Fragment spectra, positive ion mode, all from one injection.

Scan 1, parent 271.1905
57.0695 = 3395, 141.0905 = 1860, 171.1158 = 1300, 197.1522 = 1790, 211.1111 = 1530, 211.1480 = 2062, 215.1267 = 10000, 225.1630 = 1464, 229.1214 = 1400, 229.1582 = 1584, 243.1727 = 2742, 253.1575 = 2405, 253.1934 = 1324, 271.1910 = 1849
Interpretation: Best ion formula, uncertain: C15H27O4+. Confidence 0.67. It comes off at 9.0 min.
Fragment ions: m/z 271.1910 C15H27O4+ precursor; m/z 215.1267 C11H19O4+ loss of C4H8; m/z 197.1522 C12H21O2+ loss of C3H6O2; m/z 171.1158 C13H15+; m/z 141.0905 C8H13O2+; m/z 57.0695 C4H9+

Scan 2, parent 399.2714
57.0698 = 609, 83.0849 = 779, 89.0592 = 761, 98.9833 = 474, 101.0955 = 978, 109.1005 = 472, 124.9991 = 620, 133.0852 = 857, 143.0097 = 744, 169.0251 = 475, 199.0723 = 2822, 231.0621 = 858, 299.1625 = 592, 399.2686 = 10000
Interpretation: Small ions: 133.0852 C6H13O3+, 109.1005 C8H13+, 101.0955 C6H13O+, 89.0592 C4H9O2+, 83.0849 C6H11+, 57.0698 C4H9+. Formula: undetermined. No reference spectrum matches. It comes off at 9.8 min.

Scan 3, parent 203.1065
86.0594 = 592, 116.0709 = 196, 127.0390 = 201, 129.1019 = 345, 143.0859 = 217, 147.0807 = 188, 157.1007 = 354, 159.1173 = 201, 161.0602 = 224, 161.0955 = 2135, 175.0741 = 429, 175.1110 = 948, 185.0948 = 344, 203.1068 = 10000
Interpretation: Precursor loses CO to 175.1110, C2H4 to 175.0741, C2H2O to 161.0955, CH2O2 to 157.1007. Small ions: 157.1007 C12H13+, 129.1019 C6H13N2O+. Formula: undetermined. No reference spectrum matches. It comes off at 0.8 min.

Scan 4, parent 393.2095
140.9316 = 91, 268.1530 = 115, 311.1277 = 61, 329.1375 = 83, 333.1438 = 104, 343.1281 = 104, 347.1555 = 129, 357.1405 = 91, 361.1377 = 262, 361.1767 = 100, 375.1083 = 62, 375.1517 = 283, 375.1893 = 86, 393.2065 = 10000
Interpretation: Reads as calcium adduct ion (CaC16H37N2O4S+). Confidence 0.57. It comes off at 3.9 min.

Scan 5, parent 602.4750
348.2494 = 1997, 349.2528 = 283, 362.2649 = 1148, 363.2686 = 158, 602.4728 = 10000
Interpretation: [M+Na]+ of C35H65NO5; a weak lead is COC(=O)CNC(=O)CC(CCCCCCCCCCCC(C)C)OC(=O)CCC=CCCCCCCCC(C)C or something close to it. Confidence 0.51. It comes off at 13.5 min.
Fragment ions: m/z 602.4728 C35H65NNaO5+ precursor; m/z 362.2649 C20H37NNaO3+; m/z 348.2494 C19H35NNaO3+
Chance of each structure for C35H65NO5 [M+Na]+: 2-[9-[(Z)-hexadec-9-enoyl]oxyheptadecanoylamino]acetic acid, CCCCCCC=CCCCCCCCC(=O)OC(CCCCCCCC)CCCCCCCC(=O)NCC(=O)O (18%); COC(=O)CNC(=O)CC(CCCCCCCCCCCC(C)C)OC(=O)CCC=CCCCCCCCC(C)C (7%); CC(C)CCCCCCCCC=CCCC(=O)OC(CCCCCCCCCCCC(C)C)CC(=O)NCC(=O)O (in silico) (4%); something else (71%)

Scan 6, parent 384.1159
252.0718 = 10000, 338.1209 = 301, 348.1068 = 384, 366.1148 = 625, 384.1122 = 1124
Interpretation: [M+H]+ of C14H17N5O8; best candidate, uncertain: S-N6-succinyladenosine, O=C(O)CC(Nc1ncnc2c1ncn2C1OC(CO)C(O)C1O)C(=O)O. Confidence 0.60. It comes off at 1.7 min.
Fragment ions: m/z 384.1122 C14H18N5O8+ precursor; m/z 252.0718 C9H10N5O4+
Chance of each structure for C14H17N5O8 [M+H]+: S-N6-succinyladenosine, O=C(O)CC(Nc1ncnc2c1ncn2C1OC(CO)C(O)C1O)C(=O)O (60%); something else (40%)

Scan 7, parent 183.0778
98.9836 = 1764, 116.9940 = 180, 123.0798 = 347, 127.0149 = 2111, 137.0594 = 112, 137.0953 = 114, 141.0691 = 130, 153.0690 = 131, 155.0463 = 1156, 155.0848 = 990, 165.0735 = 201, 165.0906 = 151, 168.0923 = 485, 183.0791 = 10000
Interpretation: Precursor loses C2H4 to 155.0463, C4H8 to 127.0149. Small ions: 155.0848 C12H11+, 141.0691 C11H9+, 137.0594 C8H9O2+. Candidate ion formulas, none certain: C6H16O4P+ (36% of fragment height). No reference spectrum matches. It comes off at 4.8 min.

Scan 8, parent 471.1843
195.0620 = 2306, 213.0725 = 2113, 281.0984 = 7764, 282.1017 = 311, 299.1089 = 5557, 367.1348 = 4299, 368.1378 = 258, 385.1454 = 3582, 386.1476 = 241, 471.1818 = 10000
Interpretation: Likely CC(O)CC(=O)OC(C)CC(=O)OC(C)CC(=O)OC(C)CC(=O)OC(C)CC(=O)O (C20H32O11, [M+Na]+). Confidence 0.78. It comes off at 6.3 min.
Fragment ions: m/z 471.1818 C20H32NaO11+ precursor; m/z 385.1454 C16H26NaO9+ loss of C4H6O2; m/z 367.1348 C16H24NaO8+; m/z 299.1089 C12H20NaO7+; m/z 281.0984 C12H18NaO6+; m/z 213.0725 C8H14NaO5+; m/z 195.0620 C8H12NaO4+
Chance of each structure for C20H32O11 [M+Na]+: CC(O)CC(=O)OC(C)CC(=O)OC(C)CC(=O)OC(C)CC(=O)OC(C)CC(=O)O (78%); something else (22%)

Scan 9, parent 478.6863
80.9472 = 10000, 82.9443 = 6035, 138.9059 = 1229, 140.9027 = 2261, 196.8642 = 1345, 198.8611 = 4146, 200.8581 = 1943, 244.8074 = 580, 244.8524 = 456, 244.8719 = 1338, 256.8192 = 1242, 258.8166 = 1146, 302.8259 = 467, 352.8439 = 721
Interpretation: Likely inorganic or metal-containing ion. Confidence 0.80. It comes off at 0.6 min.

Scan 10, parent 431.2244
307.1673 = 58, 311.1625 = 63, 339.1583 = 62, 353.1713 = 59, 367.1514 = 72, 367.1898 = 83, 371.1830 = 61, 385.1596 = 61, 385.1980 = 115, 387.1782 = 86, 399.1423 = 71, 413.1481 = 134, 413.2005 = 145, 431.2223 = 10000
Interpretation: Best ion formula, uncertain: C19H36NaO9+. Another ion of the same compound would help confirm this. It comes off at 5.6 min.

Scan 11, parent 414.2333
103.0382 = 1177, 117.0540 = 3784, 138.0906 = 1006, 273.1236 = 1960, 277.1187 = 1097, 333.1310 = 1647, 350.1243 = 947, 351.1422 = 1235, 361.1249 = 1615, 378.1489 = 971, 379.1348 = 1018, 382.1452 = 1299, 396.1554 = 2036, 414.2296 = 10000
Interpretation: Composition C17H36NO10+; not identified further. A better scan would help confirm this. It comes off at 3.8 min.

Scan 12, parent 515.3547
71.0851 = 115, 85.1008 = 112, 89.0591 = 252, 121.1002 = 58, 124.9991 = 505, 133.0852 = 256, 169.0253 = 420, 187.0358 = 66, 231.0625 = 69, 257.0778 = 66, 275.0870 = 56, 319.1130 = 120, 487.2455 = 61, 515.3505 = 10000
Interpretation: Best ion formula, uncertain: C26H52NaO8+. Confidence 0.51. It comes off at 10.7 min.
Fragment ions: m/z 515.3505 C26H52NaO8+ precursor; m/z 133.0852 C6H13O3+; m/z 121.1002 C9H13+; m/z 89.0591 C4H9O2+; m/z 85.1008 C6H13+; m/z 71.0851 C5H11+

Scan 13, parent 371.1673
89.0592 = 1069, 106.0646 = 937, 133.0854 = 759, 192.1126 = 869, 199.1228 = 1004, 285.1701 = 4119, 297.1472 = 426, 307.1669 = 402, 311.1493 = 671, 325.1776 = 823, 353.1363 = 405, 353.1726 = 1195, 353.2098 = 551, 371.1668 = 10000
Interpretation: Small ions: 133.0854 C6H13O3+, 106.0646 C7H8N+, 89.0592 C4H9O2+. Formula: undetermined. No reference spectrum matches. It comes off at 6.3 min.

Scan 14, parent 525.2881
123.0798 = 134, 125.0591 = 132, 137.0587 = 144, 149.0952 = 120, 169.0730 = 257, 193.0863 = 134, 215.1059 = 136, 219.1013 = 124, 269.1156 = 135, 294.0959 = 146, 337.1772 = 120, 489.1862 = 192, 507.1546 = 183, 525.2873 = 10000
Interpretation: Best ion formula, uncertain: C22H46NaO12+. Another ion of the same compound would help confirm this. It comes off at 4.5 min.

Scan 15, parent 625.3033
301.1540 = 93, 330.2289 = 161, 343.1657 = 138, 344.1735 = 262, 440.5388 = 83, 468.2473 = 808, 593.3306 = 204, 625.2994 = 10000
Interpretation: Composition C26H50NaO15+; not identified further. Another ion of the same compound would help confirm this. It comes off at 5.4 min.

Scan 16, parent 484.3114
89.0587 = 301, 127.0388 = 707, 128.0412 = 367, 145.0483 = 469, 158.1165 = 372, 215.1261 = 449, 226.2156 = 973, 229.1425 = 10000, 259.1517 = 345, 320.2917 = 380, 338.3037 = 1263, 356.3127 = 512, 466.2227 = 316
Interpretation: C22H46NO10+; most likely C22H42O10 as [M+NH4]+. No structure assigned. Confidence 0.87. It comes off at 7.0 min.
Fragment ions: m/z 338.3037 C21H40NO2+; m/z 229.1425 C12H21O4+; m/z 226.2156 C14H28NO+; m/z 215.1261 C11H19O4+; m/z 145.0483 C6H9O4+; m/z 127.0388 C6H7O3+
Chance of each structure for C22H42O10 [M+NH4]+: bis[2-[2-(2-hydroxyethoxy)ethoxy]ethyl] decanedioate, O=C(CCCCCCCCC(=O)OCCOCCOCCO)OCCOCCOCCO (20%); O=C(O)CCCCCCCCC(=O)OCCOCCOCCOCCOCCOCCO (in silico) (14%); something else (66%)

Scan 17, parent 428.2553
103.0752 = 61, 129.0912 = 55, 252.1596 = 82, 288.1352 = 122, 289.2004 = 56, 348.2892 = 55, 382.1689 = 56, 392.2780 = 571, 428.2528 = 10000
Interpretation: Precursor loses HCl to 392.2780. Small ions: 103.0752 C5H11O2+. Formula: undetermined. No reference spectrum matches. It comes off at 6.0 min.

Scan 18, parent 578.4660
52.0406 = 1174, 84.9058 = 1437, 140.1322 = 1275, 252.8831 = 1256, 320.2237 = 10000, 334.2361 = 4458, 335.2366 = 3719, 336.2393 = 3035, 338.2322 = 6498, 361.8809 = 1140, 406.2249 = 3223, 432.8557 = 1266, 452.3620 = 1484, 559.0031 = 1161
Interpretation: Composition C33H63NNaO5+; not identified further. What was isolated is the M+2 isotope of that ion. It comes off at 13.2 min.

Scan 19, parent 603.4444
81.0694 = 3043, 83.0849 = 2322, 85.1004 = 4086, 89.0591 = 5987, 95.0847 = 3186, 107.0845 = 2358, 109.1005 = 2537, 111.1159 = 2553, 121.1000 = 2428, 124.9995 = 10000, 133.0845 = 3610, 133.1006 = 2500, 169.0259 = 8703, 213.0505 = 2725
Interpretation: C31H64NaO9+; most likely C31H64O9 as [M+Na]+. No structure assigned. Another ion of the same compound would help confirm this. Confidence 0.76. It comes off at 10.8 min.
Fragment ions: m/z 133.1006 C10H13+; m/z 121.1000 C9H13+; m/z 111.1159 C8H15+; m/z 109.1005 C8H13+; m/z 107.0845 C8H11+; m/z 95.0847 C7H11+; m/z 85.1004 C6H13+; m/z 83.0849 C6H11+; m/z 81.0694 C6H9+

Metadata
Source given for the study: environmental samples
Instrument: LTQ Orbitrap Elite
Study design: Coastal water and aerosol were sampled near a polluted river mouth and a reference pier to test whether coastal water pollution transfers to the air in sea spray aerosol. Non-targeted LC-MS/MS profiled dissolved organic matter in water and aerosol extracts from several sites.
Run details: setting: surf zone; method: LC-MS/MS positive mode, LTQ Orbitrap Elite; extract: PPL solid-phase extraction; latitude and longitude as deposited: 32.63 N, 117.14 W; material: seawater or river water
Study: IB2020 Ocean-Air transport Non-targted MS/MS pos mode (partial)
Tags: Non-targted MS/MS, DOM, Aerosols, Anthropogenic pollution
